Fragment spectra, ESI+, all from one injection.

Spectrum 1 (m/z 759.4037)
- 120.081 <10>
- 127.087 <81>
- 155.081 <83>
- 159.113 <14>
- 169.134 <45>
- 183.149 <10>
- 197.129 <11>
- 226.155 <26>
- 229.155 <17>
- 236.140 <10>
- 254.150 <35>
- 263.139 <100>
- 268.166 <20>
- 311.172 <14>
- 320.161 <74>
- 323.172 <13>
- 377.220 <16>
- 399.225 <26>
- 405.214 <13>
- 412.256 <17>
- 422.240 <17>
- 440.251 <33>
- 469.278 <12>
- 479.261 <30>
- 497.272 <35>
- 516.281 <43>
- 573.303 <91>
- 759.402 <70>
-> Low-mass fragments fit 169.134 C9H17N2O+, 159.113 C7H15N2O2+, 155.081 C7H11N2O2+, 127.087 C6H11N2O+, 120.081 C8H10N+. Candidate ion formulas, none certain: C35H59N4O14+, score 0.09. RT = 4.8 min

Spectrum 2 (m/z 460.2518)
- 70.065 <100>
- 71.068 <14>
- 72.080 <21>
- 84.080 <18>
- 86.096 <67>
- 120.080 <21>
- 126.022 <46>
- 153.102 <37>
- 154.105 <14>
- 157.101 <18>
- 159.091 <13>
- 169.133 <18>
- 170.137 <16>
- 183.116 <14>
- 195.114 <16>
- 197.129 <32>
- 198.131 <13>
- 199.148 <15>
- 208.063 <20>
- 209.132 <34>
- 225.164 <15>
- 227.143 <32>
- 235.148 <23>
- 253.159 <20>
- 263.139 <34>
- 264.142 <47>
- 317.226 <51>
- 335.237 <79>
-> Low-mass fragments fit 159.091 C10H11N2+, 157.101 C12H13+, 120.080 C8H10N+, 86.096 C5H12N+, 84.080 C5H10N+, 72.080 C4H10N+, 70.065 C4H8N+. Commonly read as 120.080 (phenylalanine immonium), 86.096 (leucine or isoleucine immonium), 84.080 (lysine or pipecolate immonium), though other structures fit. RT = 4.8 min

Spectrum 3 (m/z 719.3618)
- 86.098 <4>
- 108.046 <4>
- 120.083 <4>
- 127.089 <12>
- 155.084 <10>
- 171.079 <6>
- 205.067 <3>
- 205.077 <5> (C14H9N2+)
- 205.101 <100> (C16H13+)
- 223.112 <9> (C16H15O+)
- 233.067 <4> (C10H9N4O3+)
- 233.097 <85> (C17H13O+)
- 251.107 <6> (C17H15O2+)
- 263.144 <20> (C19H19O+)
- 269.118 <7> (C17H17O3+)
- 284.166 <4>
- 318.188 <5>
- 320.167 <11>
- 346.183 <43> (C11H28N3O9+)
- 403.206 <41>
- 415.228 <3>
- 416.231 <3>
- 587.331 <6>
- 665.343 <45>
-> Tentative composition C34H51N6O11+. (p = 0.61). RT = 4.8 min

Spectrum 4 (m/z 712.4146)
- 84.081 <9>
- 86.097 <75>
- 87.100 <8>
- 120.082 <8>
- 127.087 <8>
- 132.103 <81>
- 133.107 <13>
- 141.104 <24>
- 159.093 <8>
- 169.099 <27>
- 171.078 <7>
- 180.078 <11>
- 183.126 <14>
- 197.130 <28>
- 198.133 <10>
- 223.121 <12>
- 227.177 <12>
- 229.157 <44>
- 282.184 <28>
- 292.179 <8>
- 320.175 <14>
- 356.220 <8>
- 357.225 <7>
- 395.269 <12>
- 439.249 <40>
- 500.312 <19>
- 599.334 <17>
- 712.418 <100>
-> Low-mass fragments fit 86.097 C5H12N+, 84.081 C5H10N+. Commonly read as 86.097 (leucine or isoleucine immonium), though other structures fit. RT = 4.9 min

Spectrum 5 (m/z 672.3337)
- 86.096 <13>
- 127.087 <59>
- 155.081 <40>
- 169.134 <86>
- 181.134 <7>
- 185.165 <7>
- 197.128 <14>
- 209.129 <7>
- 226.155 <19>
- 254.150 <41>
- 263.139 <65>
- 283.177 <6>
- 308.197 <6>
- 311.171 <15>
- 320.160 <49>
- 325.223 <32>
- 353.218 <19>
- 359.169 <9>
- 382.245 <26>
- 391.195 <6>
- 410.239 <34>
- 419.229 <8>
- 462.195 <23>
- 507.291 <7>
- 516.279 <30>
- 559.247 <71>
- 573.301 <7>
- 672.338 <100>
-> Low-mass fragments fit 169.134 C9H17N2O+, 155.081 C7H11N2O2+, 127.087 C6H11N2O+, 86.096 C5H12N+. Commonly read as 86.096 (leucine or isoleucine immonium), though other structures fit. RT = 4.7 min

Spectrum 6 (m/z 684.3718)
- 86.060 <45> (C4H8NO+)
- 86.096 <92> (C5H12N+)
- 127.086 <88> (C6H11N2O+)
- 128.090 <24>
- 143.081 <23> (C6H11N2O2+)
- 155.081 <100> (C7H11N2O2+)
- 156.085 <31>
- 171.077 <58> (C7H11N2O3+)
- 183.149 <69> (C10H19N2O+)
- 184.153 <27>
- 226.119 <18> (C10H16N3O3+)
- 244.129 <21> (C10H18N3O4+)
- 252.134 <16> (C12H18N3O3+)
- 256.166 <16> (C12H22N3O3+)
- 263.139 <64> (C14H19N2O3+)
- 264.143 <60>
- 265.145 <27>
- 320.161 <30>
- 321.164 <39> (C25H21+)
- 322.167 <28> (C18H20N5O+)
- 337.225 <31>
- 338.228 <33> (C14H32N3O6+)
- 339.231 <19>
- 366.223 <16>
- 395.251 <15> (C16H35N4O7+)
- 423.244 <19>
- 424.248 <18> (C26H34NO4+)
- 532.303 <18>
-> Likely formula C34H49N7O8 ([M+H]+, ion C34H50N7O8+). This scan alone may not settle the call. (p = 0.91). RT = 5.0 min.
Structure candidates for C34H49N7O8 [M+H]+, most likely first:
CC(C)CC(NC(=O)C1CCCN1C(=O)CNC(=O)C1CCCN1)C(=O)NCC(=O)N1CCCC1C(=O)NC(Cc1ccccc1)C(=O)O (in silico), p=0.06
CCC(C)C(NC(=O)C1CCCN1C(=O)CNC(=O)C1CCCN1)C(=O)NCC(=O)N1CCCC1C(=O)NC(Cc1ccccc1)C(=O)O (in silico), p=0.05
something else, p=0.89

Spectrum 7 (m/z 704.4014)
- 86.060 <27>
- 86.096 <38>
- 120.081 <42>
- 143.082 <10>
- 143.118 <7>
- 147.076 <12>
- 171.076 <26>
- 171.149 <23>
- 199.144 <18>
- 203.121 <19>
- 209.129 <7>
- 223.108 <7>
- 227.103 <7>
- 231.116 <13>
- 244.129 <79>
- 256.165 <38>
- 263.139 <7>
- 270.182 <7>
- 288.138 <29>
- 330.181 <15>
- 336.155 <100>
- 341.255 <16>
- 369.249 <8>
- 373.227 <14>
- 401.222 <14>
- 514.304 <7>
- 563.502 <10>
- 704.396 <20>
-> Low-mass fragments fit 171.149 C9H19N2O+, 171.076 C7H11N2O3+, 147.076 C5H11N2O3+, 143.082 C6H11N2O2+, 120.081 C8H10N+, 86.096 C5H12N+, 86.060 C4H8NO+. Commonly read as 120.081 (phenylalanine immonium), 86.096 (leucine or isoleucine immonium), though other structures fit. RT = 5.0 min

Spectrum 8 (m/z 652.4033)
- 84.081 <24> (C5H10N+)
- 86.097 <39> (C5H12N+)
- 116.071 <25> (C5H10NO2+)
- 120.081 <10> (C8H10N+)
- 127.087 <100> (C6H11N2O+)
- 129.102 <15> (C6H13N2O+)
- 155.082 <81> (C7H11N2O2+)
- 169.134 <29> (C9H17N2O+)
- 173.092 <31> (C7H13N2O3+)
- 183.150 <41> (C10H19N2O+)
- 197.129 <21> (C10H17N2O2+)
- 211.144 <19> (C11H19N2O2+)
- 229.155 <28> (C11H21N2O3+)
- 240.171 <10> (C12H22N3O2+)
- 254.150 <17> (C12H20N3O3+)
- 268.166 <30> (C13H22N3O3+)
- 270.146 <90>
- 286.177 <9>
- 325.188 <11> (C15H25N4O4+)
- 326.208 <45>
- 328.224 <31>
- 342.240 <13>
- 353.218 <17>
- 385.246 <25>
- 399.264 <8> (C24H35N2O3+)
- 521.309 <13>
- 602.251 <10>
- 652.399 <27> (C31H54N7O8+ precursor)
-> Likely formula C31H53N7O8 ([M+H]+, ion C31H54N7O8+). (p = 0.78). RT = 4.9 min

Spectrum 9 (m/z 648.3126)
- 84.082 <5> (C5H10N+)
- 86.097 <7> (C5H12N+)
- 120.082 <6>
- 144.083 <6>
- 155.083 <4>
- 171.094 <3>
- 207.115 <4>
- 262.157 <5> (C17H21NNa+)
- 319.180 <3>
- 365.185 <19>
- 422.207 <11>
- 462.240 <100>
- 477.202 <6>
- 489.289 <3>
- 535.292 <18> (C30H39N4O5+ loss of CH4N3NaO2)
- 590.291 <4>
-> Likely formula C31H43N7O7 ([M+Na]+, ion C31H43N7NaO7+). This ion alone may not settle the call. (p = 0.78). RT = 4.9 min

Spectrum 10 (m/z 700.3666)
- 86.060 <21> (C4H8NO+)
- 86.096 <25> (C5H12N+)
- 120.081 <19> (C8H10N+)
- 127.087 <75> (C6H11N2O+)
- 132.066 <15> (C5H10NO3+)
- 143.081 <14> (C6H11N2O2+)
- 155.081 <100> (C7H11N2O2+)
- 171.077 <57> (C7H11N2O3+)
- 183.149 <43> (C10H19N2O+)
- 213.124 <14> (C10H17N2O3+)
- 229.133 <12> (C14H17N2O+)
- 229.155 <34> (C11H21N2O3+)
- 263.139 <19> (C14H19N2O3+)
- 268.130 <20>
- 268.166 <72> (C13H22N3O3+)
- 320.161 <15>
- 325.154 <13> (C19H21N2O3+)
- 353.218 <40>
- 381.214 <21> (C18H29N4O5+)
- 399.224 <67> (C18H31N4O6+)
- 410.240 <17>
- 438.234 <26> (C20H32N5O6+)
- 444.225 <21>
- 472.219 <55> (C23H30N5O6+)
- 530.289 <24>
- 541.313 <21>
- 569.307 <47> (C29H41N6O6+ loss of C5H9NO3)
- 700.366 <65> (C34H50N7O9+ precursor)
-> Tentative composition C34H50N7O9+. (p = 0.59). RT = 4.8 min

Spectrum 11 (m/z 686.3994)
- 84.081 <4> (C5H10N+)
- 86.096 <8> (C5H12N+)
- 112.087 <12> (C5H10N3+)
- 127.087 <7> (C6H11N2O+)
- 140.082 <3> (C6H10N3O+)
- 154.098 <4> (C7H12N3O+)
- 155.081 <8> (C7H11N2O2+)
- 157.108 <12> (C6H13N4O+)
- 169.108 <26> (C7H13N4O+)
- 171.077 <3> (C7H11N2O3+)
- 197.103 <29> (C8H13N4O2+)
- 214.130 <6> (C8H16N5O2+)
- 217.134 <7> (C13H17N2O+)
- 229.155 <44> (C11H21N2O3+)
- 245.129 <3> (C14H17N2O2+)
- 288.156 <3>
- 294.157 <3> (C13H20N5O3+)
- 302.151 <3> (C16H20N3O3+)
- 353.219 <4>
- 371.210 <3>
- 413.231 <18>
- 430.258 <8>
- 441.226 <6>
- 458.255 <5> (C26H36NO6+)
- 556.288 <10> (C27H38N7O6+ loss of C6H14N2O)
- 573.313 <23> (C27H41N8O6+ loss of C6H11NO)
- 669.371 <11> (C33H49N8O7+ loss of NH3)
- 686.396 <100> (C33H52N9O7+ precursor)
-> Tentatively CCC(C)C(NC(=O)C1CCCN1C(=O)C(Cc1ccccc1)NC(=O)C1CCCN1C(=O)CNC(=O)C(N)CCCNC(=N)N)C(=O)O or a related isomer (C33H51N9O7, [M+H]+). (p = 0.68). RT = 4.6 min.
Structure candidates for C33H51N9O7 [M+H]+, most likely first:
CCC(C)C(NC(=O)C1CCCN1C(=O)C(Cc1ccccc1)NC(=O)C1CCCN1C(=O)CNC(=O)C(N)CCCNC(=N)N)C(=O)O, p=0.68
something else, p=0.32

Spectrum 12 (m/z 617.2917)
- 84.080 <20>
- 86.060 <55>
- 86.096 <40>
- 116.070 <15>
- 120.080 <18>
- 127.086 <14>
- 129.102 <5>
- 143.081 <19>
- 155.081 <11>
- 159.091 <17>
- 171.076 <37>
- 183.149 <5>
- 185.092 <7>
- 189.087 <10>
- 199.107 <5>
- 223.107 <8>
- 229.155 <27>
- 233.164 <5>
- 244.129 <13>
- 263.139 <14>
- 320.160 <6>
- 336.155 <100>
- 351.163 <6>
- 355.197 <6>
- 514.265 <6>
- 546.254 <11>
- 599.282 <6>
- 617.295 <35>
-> Low-mass fragments fit 171.076 C7H11N2O3+, 159.091 C10H11N2+, 143.081 C6H11N2O2+, 120.080 C8H10N+, 116.070 C5H10NO2+, 86.096 C5H12N+, 86.060 C4H8NO+, 84.080 C5H10N+. Commonly read as 159.091 (tryptophan immonium), 120.080 (phenylalanine immonium), 86.096 (leucine or isoleucine immonium), though other structures fit. RT = 5.0 min

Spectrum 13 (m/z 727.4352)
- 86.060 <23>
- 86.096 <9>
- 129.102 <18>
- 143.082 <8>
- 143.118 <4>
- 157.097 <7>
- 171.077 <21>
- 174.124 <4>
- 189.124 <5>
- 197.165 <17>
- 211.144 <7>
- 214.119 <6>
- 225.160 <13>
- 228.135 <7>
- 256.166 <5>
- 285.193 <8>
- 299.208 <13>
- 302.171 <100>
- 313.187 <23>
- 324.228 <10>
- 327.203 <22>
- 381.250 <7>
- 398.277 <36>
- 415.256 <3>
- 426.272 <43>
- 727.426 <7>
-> Low-mass fragments fit 171.077 C7H11N2O3+, 157.097 C7H13N2O2+, 143.082 C6H11N2O2+, 129.102 C6H13N2O+, 86.096 C5H12N+, 86.060 C4H8NO+. RT = 5.0 min

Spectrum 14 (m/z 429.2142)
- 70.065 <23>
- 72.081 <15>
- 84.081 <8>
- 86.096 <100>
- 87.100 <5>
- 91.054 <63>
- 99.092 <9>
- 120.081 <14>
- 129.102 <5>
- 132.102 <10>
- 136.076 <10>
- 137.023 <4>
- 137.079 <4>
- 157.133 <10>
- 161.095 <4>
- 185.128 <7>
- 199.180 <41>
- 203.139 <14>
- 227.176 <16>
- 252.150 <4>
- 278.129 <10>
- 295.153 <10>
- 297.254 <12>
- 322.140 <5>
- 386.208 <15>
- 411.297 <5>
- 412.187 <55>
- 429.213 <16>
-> Mass differences fit NH3 to 412.187, HNCO to 386.208. Candidate ion formulas, none certain: C22H29N4O5+, score 0.81. If C22H29N4O5+: fragments: 412.187 C22H26N3O5+, 386.208 C21H28N3O4+, 322.140 C15H20N3O5+, 295.153 C16H23O5+, 278.129 C17H16N3O+, 227.176 C12H23N2O2+, 203.139 C9H19N2O3+, 199.180 C11H23N2O+, 185.128 C9H17N2O2+, 157.133 C8H17N2O+, 137.023 C7H5O3+, 136.076 C8H10NO+, 132.102 C6H14NO2+, 129.102 C6H13N2O+, 120.081 C8H10N+, 99.092 C5H11N2+, 91.054 C7H7+, 86.096 C5H12N+, 84.081 C5H10N+, 72.081 C4H10N+, 70.065 C4H8N+. RT = 4.9 min

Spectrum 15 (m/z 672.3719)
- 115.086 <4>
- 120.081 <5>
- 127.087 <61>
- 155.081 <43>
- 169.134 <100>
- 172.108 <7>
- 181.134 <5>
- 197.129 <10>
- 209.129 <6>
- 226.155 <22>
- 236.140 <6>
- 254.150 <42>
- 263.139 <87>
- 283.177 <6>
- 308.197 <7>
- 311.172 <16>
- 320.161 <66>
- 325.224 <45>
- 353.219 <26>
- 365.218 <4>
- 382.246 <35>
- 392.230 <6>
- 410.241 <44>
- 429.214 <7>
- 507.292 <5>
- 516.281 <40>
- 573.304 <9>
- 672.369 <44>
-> Low-mass fragments fit 172.108 C7H14N3O2+, 169.134 C9H17N2O+, 155.081 C7H11N2O2+, 127.087 C6H11N2O+. RT = 4.7 min

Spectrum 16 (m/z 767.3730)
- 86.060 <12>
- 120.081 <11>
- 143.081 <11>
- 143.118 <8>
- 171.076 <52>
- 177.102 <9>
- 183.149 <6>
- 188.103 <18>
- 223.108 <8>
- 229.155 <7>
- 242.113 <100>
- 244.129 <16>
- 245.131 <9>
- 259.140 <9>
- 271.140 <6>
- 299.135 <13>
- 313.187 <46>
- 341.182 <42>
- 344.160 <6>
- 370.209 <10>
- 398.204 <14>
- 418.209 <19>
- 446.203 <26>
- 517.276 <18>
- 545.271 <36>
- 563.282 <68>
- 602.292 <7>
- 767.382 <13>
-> Low-mass fragments fit 171.076 C7H11N2O3+, 143.081 C6H11N2O2+, 120.081 C8H10N+, 86.060 C4H8NO+. RT = 4.7 min

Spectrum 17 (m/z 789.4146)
- 127.087 <4> (C6H11N2O+)
- 143.119 <13> (C7H15N2O+)
- 155.083 <3>
- 159.114 <4>
- 171.078 <11> (C10H12NaO+)
- 171.114 <5>
- 240.137 <21> (C14H19NNaO+)
- 258.147 <7>
- 263.142 <61>
- 311.211 <3>
- 320.164 <10>
- 339.206 <7> (C21H27N2O2+)
- 433.213 <100>
- 789.417 <13> (C35H58N8NaO11+ precursor)
-> Tentative composition C35H58N8NaO11+. This ion alone may not settle the call. (p = 0.54). RT = 4.7 min

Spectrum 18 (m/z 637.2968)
- 86.060 <42> (C4H8NO+)
- 86.096 <15> (C5H12N+)
- 87.063 <4>
- 120.081 <6> (C8H10N+)
- 127.087 <9> (C6H11N2O+)
- 132.066 <6> (C5H10NO3+)
- 143.082 <9> (C6H11N2O2+)
- 155.082 <6> (C7H11N2O2+)
- 171.077 <25> (C7H11N2O3+)
- 177.102 <7> (C10H13N2O+)
- 263.139 <100> (C14H19N2O3+)
- 268.130 <3>
- 317.114 <8>
- 318.117 <9>
- 320.161 <15> (C16H22N3O4+)
- 374.135 <11> (C18H20N3O6+)
- 375.138 <18> (C13H21N5O8+•)
- 387.204 <3>
- 392.146 <5> (C18H22N3O7+)
- 393.149 <9>
- 433.208 <80> (C21H29N4O6+)
-> Likely formula C32H40N6O8 ([M+H]+, ion C32H41N6O8+). (p = 0.90). RT = 4.7 min.
Structure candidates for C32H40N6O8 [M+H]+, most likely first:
NCC(=O)NC(Cc1ccccc1)C(=O)N1CC(O)CC1C(=O)NCC(=O)N1CCCC1C(=O)NC(Cc1ccccc1)C(=O)O (in silico), p=0.16
something else, p=0.84

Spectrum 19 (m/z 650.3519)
- 86.096 <4>
- 127.087 <38> (C6H11N2O+)
- 155.082 <28> (C7H11N2O2+)
- 169.134 <17> (C9H17N2O+)
- 183.077 <4>
- 183.149 <18> (C10H19N2O+)
- 229.155 <100> (C11H21N2O3+)
- 240.171 <5> (C12H22N3O2+)
- 252.134 <4>
- 266.114 <13> (C12H16N3O4+)
- 268.166 <5> (C13H22N3O3+)
- 286.177 <55>
- 337.187 <46>
- 337.225 <9>
- 365.181 <15>
- 365.221 <4>
- 394.208 <6>
- 422.204 <31> (C19H28N5O6+)
- 482.297 <7> (C23H40N5O6+ loss of C7H8N2O3)
- 496.312 <3>
- 519.255 <4>
-> Likely formula C30H47N7O9 ([M+H]+, ion C30H48N7O9+). (p = 0.88). RT = 4.7 min

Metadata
Source: Burkholderia
Instrument: Orbitrap ID-X
Study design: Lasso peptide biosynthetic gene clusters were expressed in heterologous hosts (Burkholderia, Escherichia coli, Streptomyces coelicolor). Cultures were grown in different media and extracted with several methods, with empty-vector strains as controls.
Sample metadata: extract: butanol; method: Orbitrap ID-X LC-MS/MS; medium: 2S4G
Study: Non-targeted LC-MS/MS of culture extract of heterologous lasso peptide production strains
